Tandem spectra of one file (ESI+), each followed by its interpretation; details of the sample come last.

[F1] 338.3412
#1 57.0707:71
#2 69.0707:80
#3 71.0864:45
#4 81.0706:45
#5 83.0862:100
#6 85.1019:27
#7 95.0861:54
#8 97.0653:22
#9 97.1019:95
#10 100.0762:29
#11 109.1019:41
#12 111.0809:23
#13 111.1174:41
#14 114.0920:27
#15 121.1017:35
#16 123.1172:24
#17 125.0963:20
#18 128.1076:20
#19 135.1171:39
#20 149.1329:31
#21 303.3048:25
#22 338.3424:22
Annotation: Ion C22H44NO+, likely [M+H]+ of C22H43NO; structure open. RT 2 s.
Peak formulas, by exact mass: 57.0707 C4H9+ | 69.0707 C5H9+ | 71.0864 C5H11+ | 81.0706 C6H9+ | 83.0862 C6H11+ | 85.1019 C6H13+ | 95.0861 C7H11+ | 97.0653 C6H9O+ | 97.1019 C7H13+ | 100.0762 C5H10NO+ | 109.1019 C8H13+ | 111.0809 C7H11O+ | 111.1174 C8H15+ | 114.0920 C6H12NO+ | 121.1017 C9H13+ | 123.1172 C9H15+ | 125.0963 C8H13O+ | 128.1076 C7H14NO+ | 135.1171 C10H15+ | 149.1329 C11H17+ (loss of C11H27NO) | 338.3424 C22H44NO+ (precursor)

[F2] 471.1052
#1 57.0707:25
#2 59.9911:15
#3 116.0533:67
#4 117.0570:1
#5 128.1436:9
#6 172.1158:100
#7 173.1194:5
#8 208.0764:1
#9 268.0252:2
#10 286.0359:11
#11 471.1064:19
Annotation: Probably not a sample metabolite as such: aluminium adduct ion, AlC17H25O12Na+. RT 6 s.

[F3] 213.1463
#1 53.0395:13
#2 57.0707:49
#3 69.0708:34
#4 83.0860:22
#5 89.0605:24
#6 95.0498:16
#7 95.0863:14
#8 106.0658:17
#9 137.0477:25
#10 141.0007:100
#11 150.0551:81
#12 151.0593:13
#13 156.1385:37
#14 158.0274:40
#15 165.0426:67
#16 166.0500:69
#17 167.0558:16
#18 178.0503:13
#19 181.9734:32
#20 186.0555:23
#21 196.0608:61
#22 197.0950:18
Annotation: Ion formula probably C10H22NaO3+. Another ion of the same compound would help confirm this. Much of the strong signal is not assigned to this ion. RT 43 s.

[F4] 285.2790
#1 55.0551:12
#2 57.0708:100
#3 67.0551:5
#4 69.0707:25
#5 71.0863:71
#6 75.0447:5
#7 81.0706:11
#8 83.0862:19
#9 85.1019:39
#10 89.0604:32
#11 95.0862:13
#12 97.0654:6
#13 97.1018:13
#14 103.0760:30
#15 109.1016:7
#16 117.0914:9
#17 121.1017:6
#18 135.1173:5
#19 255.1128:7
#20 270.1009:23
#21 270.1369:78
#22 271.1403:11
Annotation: [M+H]+ of C18H36O2; a weak lead is stearic acid, CCCCCCCCCCCCCCCCCC(=O)O or something close to it. Class: Fatty Acyls. RT 43 s.
Peak formulas, by exact mass: 55.0551 C4H7+ | 57.0708 C4H9+ | 67.0551 C5H7+ | 69.0707 C5H9+ | 71.0863 C5H11+ | 75.0447 C3H7O2+ | 81.0706 C6H9+ | 83.0862 C6H11+ | 85.1019 C6H13+ | 95.0862 C7H11+ (loss of C11H26O2) | 97.0654 C6H9O+ (loss of C12H28O) | 97.1018 C7H13+ (loss of C11H24O2) | 103.0760 C5H11O2+ (loss of C13H26) | 109.1016 C8H13+ (loss of C10H24O2) | 117.0914 C6H13O2+ (loss of C12H24) | 121.1017 C9H13+ (loss of C9H24O2) | 135.1173 C10H15+ (loss of C8H22O2)
Chance of each structure for C18H36O2 [M+H]+: stearic acid, CCCCCCCCCCCCCCCCCC(=O)O, p=0.50 | ethyl hexadecanoate, CCCCCCCCCCCCCCCC(=O)OCC, p=0.06 | not listed, p=0.44

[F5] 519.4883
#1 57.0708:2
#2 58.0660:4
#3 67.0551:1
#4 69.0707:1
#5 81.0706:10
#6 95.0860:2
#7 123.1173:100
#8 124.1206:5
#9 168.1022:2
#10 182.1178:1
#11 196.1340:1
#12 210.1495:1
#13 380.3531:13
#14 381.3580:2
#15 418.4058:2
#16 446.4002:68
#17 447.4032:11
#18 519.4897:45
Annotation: Ion C33H63N2O2+, likely [M+H]+ of C33H62N2O2; structure open. RT 44 s.
Peak formulas, by exact mass: 81.0706 C6H9+ | 123.1173 C9H15+ | 380.3531 C24H46NO2+ (loss of C9H17N) | 446.4002 C29H52NO2+ (loss of C4H11N) | 519.4897 C33H63N2O2+ (precursor)
Chance of each structure for C33H62N2O2 [M+H]+: CCCCCCCCCCCCCCCCCCCCC1CC(=O)N(C2CC(C)(C)NC(C)(C)C2)C1=O (in silico), p=0.19 | not listed, p=0.81

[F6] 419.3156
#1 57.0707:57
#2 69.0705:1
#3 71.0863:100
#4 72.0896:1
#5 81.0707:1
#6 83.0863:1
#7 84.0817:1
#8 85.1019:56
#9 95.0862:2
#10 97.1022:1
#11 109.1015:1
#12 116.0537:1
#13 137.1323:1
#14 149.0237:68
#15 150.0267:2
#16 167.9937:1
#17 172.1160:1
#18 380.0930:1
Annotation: Ion C26H43O4+, likely [M+H]+ of C26H42O4; structure open. RT 44 s.
Peak formulas, by exact mass: 57.0707 C4H9+ | 71.0863 C5H11+ | 85.1019 C6H13+ | 149.0237 C8H5O3+
Chance of each structure for C26H42O4 [M+H]+: Diisononyl phthalate, CC(C)CCCCCCOC(=O)c1ccccc1C(=O)OCCCCCCC(C)C, p=0.30 | Bis(3,5,5-trimethylhexyl) phthalate, CC(CCOC(=O)c1ccccc1C(=O)OCCC(C)CC(C)(C)C)CC(C)(C)C, p=0.05 | bis(2,4-dimethylheptyl) benzene-1,2-dicarboxylate, CCCC(C)CC(C)COC(=O)c1ccccc1C(=O)OCC(C)CC(C)CCC, p=0.03 | not listed, p=0.62

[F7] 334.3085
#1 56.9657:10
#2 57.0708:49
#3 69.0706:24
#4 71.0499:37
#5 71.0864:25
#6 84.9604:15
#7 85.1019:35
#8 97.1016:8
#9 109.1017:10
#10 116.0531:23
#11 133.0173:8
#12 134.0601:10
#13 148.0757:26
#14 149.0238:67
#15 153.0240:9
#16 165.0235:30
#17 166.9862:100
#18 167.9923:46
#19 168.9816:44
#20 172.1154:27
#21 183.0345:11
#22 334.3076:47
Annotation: Ion formula C20H41NNaO+; adduct and structure open. Another ion of the same compound would help confirm this. RT 48 s.

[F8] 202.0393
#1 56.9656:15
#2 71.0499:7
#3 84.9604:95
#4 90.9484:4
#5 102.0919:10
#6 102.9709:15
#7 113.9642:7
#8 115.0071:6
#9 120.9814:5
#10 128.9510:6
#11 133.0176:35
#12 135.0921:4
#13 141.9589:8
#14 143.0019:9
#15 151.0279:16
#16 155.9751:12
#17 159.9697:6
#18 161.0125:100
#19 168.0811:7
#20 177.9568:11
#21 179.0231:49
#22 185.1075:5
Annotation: Probably not a sample metabolite as such: calcium adduct ion, CaC6H12NO4+. RT 49 s.

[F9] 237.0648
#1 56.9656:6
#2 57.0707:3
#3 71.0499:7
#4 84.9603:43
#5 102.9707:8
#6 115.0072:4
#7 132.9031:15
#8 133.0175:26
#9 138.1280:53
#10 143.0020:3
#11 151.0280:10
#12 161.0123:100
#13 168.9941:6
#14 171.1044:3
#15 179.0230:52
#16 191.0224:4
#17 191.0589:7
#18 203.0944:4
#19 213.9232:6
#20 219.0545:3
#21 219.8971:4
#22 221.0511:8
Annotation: Probably not a sample metabolite as such: calcium adduct ion, CaC7H17O6+. RT 58 s.

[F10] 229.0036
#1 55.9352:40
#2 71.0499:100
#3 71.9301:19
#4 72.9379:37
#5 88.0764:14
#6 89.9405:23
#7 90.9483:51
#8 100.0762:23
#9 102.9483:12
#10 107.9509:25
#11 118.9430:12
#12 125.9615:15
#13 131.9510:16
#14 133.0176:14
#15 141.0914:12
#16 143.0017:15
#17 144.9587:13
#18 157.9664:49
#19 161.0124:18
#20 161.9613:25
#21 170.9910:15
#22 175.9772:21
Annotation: Reads as inorganic or metal-containing ion. RT 62 s.

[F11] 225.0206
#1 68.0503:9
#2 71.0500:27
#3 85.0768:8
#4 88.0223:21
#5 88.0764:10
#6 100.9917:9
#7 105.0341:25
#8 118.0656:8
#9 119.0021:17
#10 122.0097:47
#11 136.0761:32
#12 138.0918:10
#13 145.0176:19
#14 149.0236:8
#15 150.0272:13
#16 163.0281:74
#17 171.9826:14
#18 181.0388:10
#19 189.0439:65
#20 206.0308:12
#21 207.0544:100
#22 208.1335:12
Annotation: Losses from the precursor: HCl to 189.0439. Fragments with one fitting formula: 149.0236 C8H5O3+, 71.0500 C4H7O+. RT 88 s.

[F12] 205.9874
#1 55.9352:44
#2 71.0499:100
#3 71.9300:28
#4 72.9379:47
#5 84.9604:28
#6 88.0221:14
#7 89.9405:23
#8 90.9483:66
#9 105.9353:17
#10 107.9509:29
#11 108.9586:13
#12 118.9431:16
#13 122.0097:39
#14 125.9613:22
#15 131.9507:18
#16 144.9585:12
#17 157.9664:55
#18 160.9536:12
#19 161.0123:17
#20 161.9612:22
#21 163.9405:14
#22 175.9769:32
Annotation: Reads as inorganic or metal-containing ion. RT 98 s.

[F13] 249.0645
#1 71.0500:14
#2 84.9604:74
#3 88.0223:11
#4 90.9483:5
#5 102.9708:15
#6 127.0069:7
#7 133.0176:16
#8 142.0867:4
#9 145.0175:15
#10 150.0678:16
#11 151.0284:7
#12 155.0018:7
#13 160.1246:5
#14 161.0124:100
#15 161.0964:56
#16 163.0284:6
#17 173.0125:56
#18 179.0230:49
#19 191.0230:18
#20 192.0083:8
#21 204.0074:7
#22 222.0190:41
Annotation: Probably not a sample metabolite as such: calcium adduct ion, CaC9H16NO3Na+. RT 98 s.

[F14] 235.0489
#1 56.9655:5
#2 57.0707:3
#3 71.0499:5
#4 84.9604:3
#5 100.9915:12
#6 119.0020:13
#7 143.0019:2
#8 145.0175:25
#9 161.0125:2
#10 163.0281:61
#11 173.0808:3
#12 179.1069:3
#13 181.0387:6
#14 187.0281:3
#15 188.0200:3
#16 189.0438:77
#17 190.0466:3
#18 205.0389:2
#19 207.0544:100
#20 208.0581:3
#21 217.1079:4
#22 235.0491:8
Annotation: Reads as metal adduct ion. RT 98 s.

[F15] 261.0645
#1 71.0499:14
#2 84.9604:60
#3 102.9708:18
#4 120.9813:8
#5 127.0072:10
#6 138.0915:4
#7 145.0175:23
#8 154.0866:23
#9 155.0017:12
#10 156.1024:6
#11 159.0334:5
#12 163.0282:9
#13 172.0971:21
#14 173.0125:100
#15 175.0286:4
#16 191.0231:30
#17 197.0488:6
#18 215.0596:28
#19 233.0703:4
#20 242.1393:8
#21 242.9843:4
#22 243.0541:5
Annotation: Probably not a sample metabolite as such: calcium adduct ion, CaC9H17O6+. RT 101 s.

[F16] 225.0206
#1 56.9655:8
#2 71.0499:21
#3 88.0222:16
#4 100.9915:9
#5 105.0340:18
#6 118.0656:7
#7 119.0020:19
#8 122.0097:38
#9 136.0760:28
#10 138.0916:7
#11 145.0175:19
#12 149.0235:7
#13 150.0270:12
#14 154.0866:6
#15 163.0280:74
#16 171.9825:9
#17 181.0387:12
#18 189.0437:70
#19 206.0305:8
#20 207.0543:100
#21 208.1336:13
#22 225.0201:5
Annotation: Losses from the precursor: HCl to 189.0437. Fragments with one fitting formula: 71.0499 C4H7O+. RT 121 s.

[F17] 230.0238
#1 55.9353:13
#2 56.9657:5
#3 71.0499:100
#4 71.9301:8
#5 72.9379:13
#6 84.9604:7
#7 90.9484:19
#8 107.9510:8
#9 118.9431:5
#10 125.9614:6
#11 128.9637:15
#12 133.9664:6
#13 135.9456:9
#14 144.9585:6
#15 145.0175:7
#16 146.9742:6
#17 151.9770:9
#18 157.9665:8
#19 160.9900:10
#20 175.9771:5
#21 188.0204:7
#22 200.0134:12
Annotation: Reads as inorganic or metal-containing ion. RT 127 s.

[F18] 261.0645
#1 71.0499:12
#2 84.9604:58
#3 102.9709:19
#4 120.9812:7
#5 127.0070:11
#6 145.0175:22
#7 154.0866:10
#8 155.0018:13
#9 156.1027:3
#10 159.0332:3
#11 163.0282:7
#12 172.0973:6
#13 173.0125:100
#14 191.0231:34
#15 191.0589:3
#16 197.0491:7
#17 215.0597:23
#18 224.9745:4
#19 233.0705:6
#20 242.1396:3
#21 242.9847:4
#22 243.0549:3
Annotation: Probably not a sample metabolite as such: calcium adduct ion, CaC9H17O6+. RT 149 s.

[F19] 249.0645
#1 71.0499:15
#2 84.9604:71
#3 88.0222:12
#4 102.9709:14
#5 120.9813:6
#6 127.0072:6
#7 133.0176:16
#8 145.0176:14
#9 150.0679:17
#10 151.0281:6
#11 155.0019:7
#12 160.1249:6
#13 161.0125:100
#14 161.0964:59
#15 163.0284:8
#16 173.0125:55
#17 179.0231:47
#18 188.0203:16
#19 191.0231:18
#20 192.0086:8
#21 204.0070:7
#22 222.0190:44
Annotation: Probably not a sample metabolite as such: calcium adduct ion, CaC9H16NO3Na+. RT 150 s.

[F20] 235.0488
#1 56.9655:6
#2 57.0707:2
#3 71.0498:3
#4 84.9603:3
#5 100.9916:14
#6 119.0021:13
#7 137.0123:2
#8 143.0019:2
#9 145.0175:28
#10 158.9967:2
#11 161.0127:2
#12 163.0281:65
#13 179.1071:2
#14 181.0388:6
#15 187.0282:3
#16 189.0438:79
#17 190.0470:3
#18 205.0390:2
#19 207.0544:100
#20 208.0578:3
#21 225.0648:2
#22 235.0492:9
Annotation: Reads as metal adduct ion. RT 162 s.

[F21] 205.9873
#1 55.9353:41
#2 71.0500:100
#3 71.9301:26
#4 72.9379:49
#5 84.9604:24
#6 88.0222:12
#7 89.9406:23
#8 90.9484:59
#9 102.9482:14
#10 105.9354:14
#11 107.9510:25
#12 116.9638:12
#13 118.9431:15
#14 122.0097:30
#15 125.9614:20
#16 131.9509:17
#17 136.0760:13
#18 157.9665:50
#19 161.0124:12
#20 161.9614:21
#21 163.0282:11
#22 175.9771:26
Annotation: Reads as inorganic or metal-containing ion. RT 162 s.

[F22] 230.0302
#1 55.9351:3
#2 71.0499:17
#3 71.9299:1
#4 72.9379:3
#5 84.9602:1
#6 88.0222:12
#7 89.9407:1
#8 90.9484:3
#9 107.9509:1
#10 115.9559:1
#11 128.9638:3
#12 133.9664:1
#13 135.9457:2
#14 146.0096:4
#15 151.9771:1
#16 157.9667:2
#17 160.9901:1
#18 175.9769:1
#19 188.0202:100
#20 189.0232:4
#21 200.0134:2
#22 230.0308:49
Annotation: Ion formula probably C9H12NO2S2+. RT 165 s.
Peak formulas, by exact mass: 71.0499 C4H7O+ (loss of C5H5NOS2) | 88.0222 C3H6NS+ (loss of C6H6O2S) | 188.0202 C7H10NOS2+ (loss of C2H2O) | 230.0308 C9H12NO2S2+ (precursor)
Chance of each structure for C9H11NO2S2 [M+H]+: CC(=O)C(C(C)=O)=C1SCC(=S)N1C (in silico), p=0.13 | not listed, p=0.87

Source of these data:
Source given for the study: environmental samples
This injection: method: hydroxyl derivatization
Data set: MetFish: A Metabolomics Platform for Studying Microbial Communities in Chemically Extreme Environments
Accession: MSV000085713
